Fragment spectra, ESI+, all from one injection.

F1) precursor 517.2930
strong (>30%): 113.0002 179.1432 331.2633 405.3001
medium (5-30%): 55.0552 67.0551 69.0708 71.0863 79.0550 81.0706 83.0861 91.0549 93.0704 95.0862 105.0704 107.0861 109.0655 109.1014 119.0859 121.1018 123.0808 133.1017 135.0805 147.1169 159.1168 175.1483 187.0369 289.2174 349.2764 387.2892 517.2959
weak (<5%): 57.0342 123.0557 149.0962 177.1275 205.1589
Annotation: Best ion formula, uncertain: C26H46O8P+. CE 27.5.
Fragment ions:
517.2959: precursor
405.3001: C25H41O4+ loss of CH5O4P
331.2633: C22H35O2+ loss of C4H11O6P
289.2174: C19H29O2+
205.1589: C14H21O+
187.0369: C4H12O6P+
179.1432: C12H19O+
177.1275: C12H17O+
175.1483: C13H19+
159.1168: C12H15+
149.0962: C10H13O+
147.1169: C11H15+
135.0805: C9H11O+
133.1017: C10H13+
123.0808: C8H11O+
121.1018: C9H13+
119.0859: C9H11+
113.0002: CH6O4P+
109.1014: C8H13+
109.0655: C7H9O+
107.0861: C8H11+
105.0704: C8H9+
95.0862: C7H11+
93.0704: C7H9+
91.0549: C7H7+
83.0861: C6H11+
81.0706: C6H9+
79.0550: C6H7+
71.0863: C5H11+
69.0708: C5H9+
67.0551: C5H7+
57.0342: C3H5O+
55.0552: C4H7+

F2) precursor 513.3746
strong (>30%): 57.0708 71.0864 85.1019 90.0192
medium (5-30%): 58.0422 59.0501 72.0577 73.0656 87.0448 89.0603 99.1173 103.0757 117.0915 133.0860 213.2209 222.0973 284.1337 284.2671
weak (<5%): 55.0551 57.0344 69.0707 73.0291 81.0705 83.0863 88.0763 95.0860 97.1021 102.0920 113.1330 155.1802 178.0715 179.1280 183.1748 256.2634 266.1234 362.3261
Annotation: Fragments with one fitting formula: 133.0860 C6H13O3+, 117.0915 C6H13O2+, 103.0757 C5H11O2+, 99.1173 C7H15+, 89.0603 C4H9O2+, 85.1019 C6H13+. Commonly read as 89.0603 (polyethylene glycol unit), though other structures fit. CE 27.5.

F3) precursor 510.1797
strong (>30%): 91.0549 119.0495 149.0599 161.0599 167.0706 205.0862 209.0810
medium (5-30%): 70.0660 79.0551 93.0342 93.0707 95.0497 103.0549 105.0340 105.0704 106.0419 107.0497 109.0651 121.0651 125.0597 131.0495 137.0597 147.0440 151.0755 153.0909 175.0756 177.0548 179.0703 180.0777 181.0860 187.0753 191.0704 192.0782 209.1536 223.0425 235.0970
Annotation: Ion C24H32NO9S+, likely [M+H]+ of C24H31NO9S; structure open. CE 27.5.
Possible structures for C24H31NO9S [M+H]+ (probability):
COc1cc(C=CCO)ccc1OC(CO)C(SCC(N)C(=O)O)c1cc(OC)c(O)c(OC)c1 (in silico), p=0.11
COc1cc(C(SCC(N)C(=O)O)C(CO)Oc2c(OC)cc(C=CCO)cc2OC)ccc1O (in silico), p=0.04
not listed, p=0.85
Fragment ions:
235.0970: C13H15O4+
223.0425: C11H11O3S+
209.1536: C13H21O2+
209.0810: C11H13O4+
205.0862: C12H13O3+
191.0704: C11H11O3+
187.0753: C12H11O2+
181.0860: C10H13O3+
179.0703: C10H11O3+
177.0548: C10H9O3+
175.0756: C11H11O2+
167.0706: C9H11O3+
161.0599: C10H9O2+
153.0909: C9H13O2+
151.0755: C9H11O2+
149.0599: C9H9O2+
147.0440: C9H7O2+
137.0597: C8H9O2+
131.0495: C9H7O+
125.0597: C7H9O2+
121.0651: C8H9O+
119.0495: C8H7O+
109.0651: C7H9O+
107.0497: C7H7O+
106.0419: C7H6O+•
105.0704: C8H9+
105.0340: C7H5O+
103.0549: C8H7+
95.0497: C6H7O+
93.0707: C7H9+
93.0342: C6H5O+
91.0549: C7H7+
79.0551: C6H7+
70.0660: C4H8N+

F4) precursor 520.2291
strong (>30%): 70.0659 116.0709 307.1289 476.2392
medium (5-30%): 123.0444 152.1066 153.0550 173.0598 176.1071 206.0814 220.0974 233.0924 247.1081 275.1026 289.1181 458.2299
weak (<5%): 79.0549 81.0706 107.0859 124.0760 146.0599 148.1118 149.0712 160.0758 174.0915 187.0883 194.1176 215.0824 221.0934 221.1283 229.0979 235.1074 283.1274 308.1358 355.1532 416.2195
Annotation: Fragments with one fitting formula: 153.0550 C8H9O3+, 123.0444 C7H7O2+, 116.0709 C5H10NO2+. CE 27.5.

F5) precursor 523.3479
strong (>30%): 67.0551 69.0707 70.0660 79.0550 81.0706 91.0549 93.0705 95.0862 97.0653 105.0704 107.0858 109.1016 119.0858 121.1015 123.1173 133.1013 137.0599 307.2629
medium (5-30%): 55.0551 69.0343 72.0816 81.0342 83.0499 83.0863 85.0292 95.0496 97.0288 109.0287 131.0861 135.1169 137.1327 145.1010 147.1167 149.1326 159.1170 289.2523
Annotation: Fragments with one fitting formula: 159.1170 C12H15+, 149.1326 C11H17+, 137.1327 C10H17+, 135.1169 C10H15+, 133.1013 C10H13+, 131.0861 C10H11+, 123.1173 C9H15+, 121.1015 C9H13+, 119.0858 C9H11+, 109.1016 C8H13+, 109.0287 C6H5O2+, 107.0858 C8H11+, 105.0704 C8H9+, 97.0653 C6H9O+, 97.0288 C5H5O2+, 95.0862 C7H11+, 95.0496 C6H7O+, 93.0705 C7H9+, 91.0549 C7H7+. Commonly read as 91.0549 (benzyl or tropylium), though other structures fit. CE 27.5.

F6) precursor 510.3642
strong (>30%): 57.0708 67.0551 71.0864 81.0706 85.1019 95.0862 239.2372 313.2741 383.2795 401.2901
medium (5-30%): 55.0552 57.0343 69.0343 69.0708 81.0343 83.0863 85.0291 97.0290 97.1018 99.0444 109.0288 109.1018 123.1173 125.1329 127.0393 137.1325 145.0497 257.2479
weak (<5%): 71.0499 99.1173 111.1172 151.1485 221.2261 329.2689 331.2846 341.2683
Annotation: Tentatively CCCCCCCCCCCCCCCC(=O)OCC1OC(OCC(O)CO)C(O)C(O)C1O or a related isomer (C25H48O9, [M+NH4]+). CE 27.5.
Possible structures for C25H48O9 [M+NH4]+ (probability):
CCCCCCCCCCCCCCCC(=O)OCC1OC(OCC(O)CO)C(O)C(O)C1O, p=0.23
not listed, p=0.77
Fragment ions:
401.2901: C22H41O6+ loss of C3H11NO3
383.2795: C22H39O5+ loss of C3H13NO4
331.2846: C19H39O4+ loss of C6H13NO5
313.2741: C19H37O3+ loss of C6H15NO6
257.2479: C16H33O2+
239.2372: C16H31O+
221.2261: C16H29+
145.0497: C6H9O4+
137.1325: C10H17+
127.0393: C6H7O3+
125.1329: C9H17+
123.1173: C9H15+
109.1018: C8H13+
109.0288: C6H5O2+
99.0444: C5H7O2+
97.1018: C7H13+
97.0290: C5H5O2+
95.0862: C7H11+
85.1019: C6H13+
85.0291: C4H5O2+
83.0863: C6H11+
81.0706: C6H9+
81.0343: C5H5O+
71.0864: C5H11+
69.0708: C5H9+
69.0343: C4H5O+
67.0551: C5H7+
57.0708: C4H9+
57.0343: C3H5O+
55.0552: C4H7+

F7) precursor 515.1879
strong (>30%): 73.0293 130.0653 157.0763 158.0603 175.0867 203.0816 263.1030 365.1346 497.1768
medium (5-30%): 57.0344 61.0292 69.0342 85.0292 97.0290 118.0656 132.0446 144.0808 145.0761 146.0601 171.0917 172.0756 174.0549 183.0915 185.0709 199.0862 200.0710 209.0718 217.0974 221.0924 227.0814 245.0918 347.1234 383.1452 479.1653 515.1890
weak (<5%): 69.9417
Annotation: Ranked ion formulas (unconfirmed): C22H31N2O12+ (80% of fragment height). The first would be C22H30N2O12 as [M+H]+. If C22H31N2O12+: peaks explained: 497.1768 C22H29N2O11+, 383.1452 C17H23N2O8+, 365.1346 C17H21N2O7+, 263.1030 C13H15N2O4+, 245.0918 C13H13N2O3+, 227.0814 C13H11N2O2+, 221.0924 C11H13N2O3+, 217.0974 C12H13N2O2+, 209.0718 C13H9N2O+, 203.0816 C11H11N2O2+, 200.0710 C12H10NO2+, 199.0862 C12H11N2O+, 185.0709 C11H9N2O+, 183.0915 C12H11N2+, 175.0867 C10H11N2O+, 174.0549 C10H8NO2+, 172.0756 C11H10NO+, 171.0917 C11H11N2+, 158.0603 C10H8NO+, 157.0763 C10H9N2+, 146.0601 C9H8NO+, 145.0761 C9H9N2+, 144.0808 C10H10N+, 132.0446 C8H6NO+, 130.0653 C9H8N+, 118.0656 C8H8N+, 97.0290 C5H5O2+, 85.0292 C4H5O2+, 73.0293 C3H5O2+, 69.0342 C4H5O+, 61.0292 C2H5O2+, 57.0344 C3H5O+. CE 27.5.

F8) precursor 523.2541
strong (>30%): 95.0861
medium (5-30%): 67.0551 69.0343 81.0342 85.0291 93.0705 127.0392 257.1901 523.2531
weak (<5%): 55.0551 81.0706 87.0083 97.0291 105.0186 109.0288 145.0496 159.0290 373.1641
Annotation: Best ion formula, uncertain: C27H39O10+. CE 27.5.
Fragment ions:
523.2531: precursor
257.1901: C18H25O+
127.0392: C6H7O3+
109.0288: C6H5O2+
95.0861: C7H11+
93.0705: C7H9+
85.0291: C4H5O2+
81.0342: C5H5O+
69.0343: C4H5O+
67.0551: C5H7+
55.0551: C4H7+

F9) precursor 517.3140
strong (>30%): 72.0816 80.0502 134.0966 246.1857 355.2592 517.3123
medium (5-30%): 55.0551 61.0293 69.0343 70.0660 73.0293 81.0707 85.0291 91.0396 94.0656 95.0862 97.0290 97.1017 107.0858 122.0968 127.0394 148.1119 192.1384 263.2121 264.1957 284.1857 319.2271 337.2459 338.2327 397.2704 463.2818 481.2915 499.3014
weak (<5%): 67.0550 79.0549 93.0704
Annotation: Fragments with one fitting formula: 134.0966 C9H12N+, 127.0394 C6H7O3+, 122.0968 C8H12N+, 107.0858 C8H11+, 97.1017 C7H13+, 97.0290 C5H5O2+, 95.0862 C7H11+, 94.0656 C6H8N+, 91.0396 C3H7O3+, 85.0291 C4H5O2+. CE 27.5.

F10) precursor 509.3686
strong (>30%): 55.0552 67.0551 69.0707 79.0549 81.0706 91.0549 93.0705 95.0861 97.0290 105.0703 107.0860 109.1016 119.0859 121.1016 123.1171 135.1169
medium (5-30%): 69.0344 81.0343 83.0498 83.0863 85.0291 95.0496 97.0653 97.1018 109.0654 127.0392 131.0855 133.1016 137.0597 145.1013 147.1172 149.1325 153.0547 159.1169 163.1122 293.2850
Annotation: Fragments with one fitting formula: 163.1122 C11H15O+, 159.1169 C12H15+, 153.0547 C8H9O3+, 149.1325 C11H17+, 147.1172 C11H15+, 145.1013 C11H13+, 135.1169 C10H15+, 133.1016 C10H13+, 131.0855 C10H11+, 127.0392 C6H7O3+, 123.1171 C9H15+, 121.1016 C9H13+, 119.0859 C9H11+, 109.1016 C8H13+, 109.0654 C7H9O+, 107.0860 C8H11+, 105.0703 C8H9+, 97.1018 C7H13+, 97.0653 C6H9O+, 97.0290 C5H5O2+, 95.0861 C7H11+, 95.0496 C6H7O+, 93.0705 C7H9+, 91.0549 C7H7+, 85.0291 C4H5O2+, 83.0498 C5H7O+. Commonly read as 91.0549 (benzyl or tropylium), though other structures fit. CE 27.5.

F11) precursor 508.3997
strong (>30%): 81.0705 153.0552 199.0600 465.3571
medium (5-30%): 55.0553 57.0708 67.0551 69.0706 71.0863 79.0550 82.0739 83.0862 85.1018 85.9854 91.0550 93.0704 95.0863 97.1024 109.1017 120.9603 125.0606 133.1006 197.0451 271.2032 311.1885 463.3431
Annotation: Best ion formula, uncertain: C30H54NO5+. CE 27.5.
Fragment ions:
463.3431: C28H47O5+ loss of C2H7N
199.0600: C9H11O5+
197.0451: C9H9O5+
153.0552: C8H9O3+
133.1006: C10H13+
125.0606: C7H9O2+
109.1017: C8H13+
97.1024: C7H13+
95.0863: C7H11+
93.0704: C7H9+
91.0550: C7H7+
85.1018: C6H13+
83.0862: C6H11+
81.0705: C6H9+
79.0550: C6H7+
71.0863: C5H11+
69.0706: C5H9+
67.0551: C5H7+
57.0708: C4H9+
55.0553: C4H7+

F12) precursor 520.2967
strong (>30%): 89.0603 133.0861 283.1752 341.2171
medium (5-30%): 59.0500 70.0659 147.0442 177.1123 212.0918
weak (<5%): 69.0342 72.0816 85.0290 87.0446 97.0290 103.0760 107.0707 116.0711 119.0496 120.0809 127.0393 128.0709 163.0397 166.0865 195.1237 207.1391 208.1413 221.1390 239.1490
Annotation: Best ion formula, uncertain: C21H46NO13+. The call may need more than this one scan. CE 27.5.
Fragment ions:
341.2171: C15H33O8+ loss of C6H13NO5
283.1752: C12H27O7+
239.1490: C10H23O6+
212.0918: C10H14NO4+
177.1123: C8H17O4+
147.0442: C9H7O2+
133.0861: C6H13O3+
89.0603: C4H9O2+
87.0446: C4H7O2+
85.0290: C4H5O2+
59.0500: C3H7O+

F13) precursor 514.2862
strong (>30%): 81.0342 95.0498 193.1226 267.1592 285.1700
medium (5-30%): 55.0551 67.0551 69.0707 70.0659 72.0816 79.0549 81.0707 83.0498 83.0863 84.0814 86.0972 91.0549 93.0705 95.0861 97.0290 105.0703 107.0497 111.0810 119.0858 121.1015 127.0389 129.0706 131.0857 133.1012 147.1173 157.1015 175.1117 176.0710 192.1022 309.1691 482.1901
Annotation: Ion C22H44NO12+, likely [M+NH4]+ of C22H40O12; structure open. CE 27.5.
Fragment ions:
267.1592: C15H23O4+
193.1226: C12H17O2+
192.1022: C11H14NO2+
176.0710: C10H10NO2+
175.1117: C12H15O+
157.1015: C12H13+
147.1173: C11H15+
133.1012: C10H13+
131.0857: C10H11+
129.0706: C10H9+
127.0389: C6H7O3+
121.1015: C9H13+
119.0858: C9H11+
111.0810: C7H11O+
107.0497: C7H7O+
105.0703: C8H9+
97.0290: C5H5O2+
95.0861: C7H11+
95.0498: C6H7O+
93.0705: C7H9+
91.0549: C7H7+
83.0863: C6H11+
83.0498: C5H7O+
81.0707: C6H9+
81.0342: C5H5O+
79.0549: C6H7+
69.0707: C5H9+
67.0551: C5H7+
55.0551: C4H7+

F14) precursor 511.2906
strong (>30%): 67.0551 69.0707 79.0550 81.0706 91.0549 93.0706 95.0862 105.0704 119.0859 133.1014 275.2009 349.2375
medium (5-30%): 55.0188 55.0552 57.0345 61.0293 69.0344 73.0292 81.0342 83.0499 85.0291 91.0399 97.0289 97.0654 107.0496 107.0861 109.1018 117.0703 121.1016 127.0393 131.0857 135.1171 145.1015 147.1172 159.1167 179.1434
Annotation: Best ion formula, uncertain: C27H43O9+. CE 27.5.
Fragment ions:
349.2375: C21H33O4+ loss of C6H10O5
275.2009: C18H27O2+
179.1434: C12H19O+
159.1167: C12H15+
147.1172: C11H15+
145.1015: C11H13+
135.1171: C10H15+
133.1014: C10H13+
131.0857: C10H11+
127.0393: C6H7O3+
121.1016: C9H13+
119.0859: C9H11+
117.0703: C9H9+
109.1018: C8H13+
107.0861: C8H11+
107.0496: C7H7O+
105.0704: C8H9+
97.0654: C6H9O+
97.0289: C5H5O2+
95.0862: C7H11+
93.0706: C7H9+
91.0549: C7H7+
91.0399: C3H7O3+
85.0291: C4H5O2+
83.0499: C5H7O+
81.0706: C6H9+
81.0342: C5H5O+
79.0550: C6H7+
73.0292: C3H5O2+
69.0707: C5H9+
69.0344: C4H5O+
67.0551: C5H7+
61.0293: C2H5O2+
57.0345: C3H5O+
55.0552: C4H7+
55.0188: C3H3O+

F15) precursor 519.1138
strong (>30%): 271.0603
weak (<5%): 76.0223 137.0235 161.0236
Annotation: Likely O=C(O)CC(=O)OCC1OC(Oc2cc(O)c3c(=O)cc(-c4ccc(O)cc4)oc3c2)C(O)C(O)C1O or a close isomer (C24H22O13, [M+H]+). CE 27.5.
Fragment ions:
271.0603: C15H11O5+
137.0235: C7H5O3+

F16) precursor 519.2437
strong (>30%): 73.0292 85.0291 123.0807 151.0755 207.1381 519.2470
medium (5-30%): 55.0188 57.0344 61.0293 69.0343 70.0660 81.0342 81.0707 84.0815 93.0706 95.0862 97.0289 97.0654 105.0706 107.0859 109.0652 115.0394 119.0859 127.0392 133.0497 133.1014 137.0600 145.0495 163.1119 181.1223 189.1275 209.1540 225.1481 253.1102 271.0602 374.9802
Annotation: Best ion formula, uncertain: C24H39O12+. CE 27.5.
Fragment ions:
519.2470: precursor
271.0602: C15H11O5+
209.1540: C13H21O2+
207.1381: C13H19O2+
189.1275: C13H17O+
181.1223: C11H17O2+
163.1119: C11H15O+
151.0755: C9H11O2+
145.0495: C6H9O4+
137.0600: C8H9O2+
133.1014: C10H13+
133.0497: C5H9O4+
127.0392: C6H7O3+
123.0807: C8H11O+
119.0859: C9H11+
115.0394: C5H7O3+
109.0652: C7H9O+
107.0859: C8H11+
105.0706: C8H9+
97.0654: C6H9O+
97.0289: C5H5O2+
95.0862: C7H11+
93.0706: C7H9+
85.0291: C4H5O2+
81.0707: C6H9+
81.0342: C5H5O+
73.0292: C3H5O2+
69.0343: C4H5O+
61.0293: C2H5O2+
57.0344: C3H5O+
55.0188: C3H3O+

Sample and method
Species named by the depositors: Pterocarpus macrocarpus
Acquired on: Q Exactive
Dataset: Reference metabolome of Pterocarpus macrocarpus, several tissues, redundant spectra removed
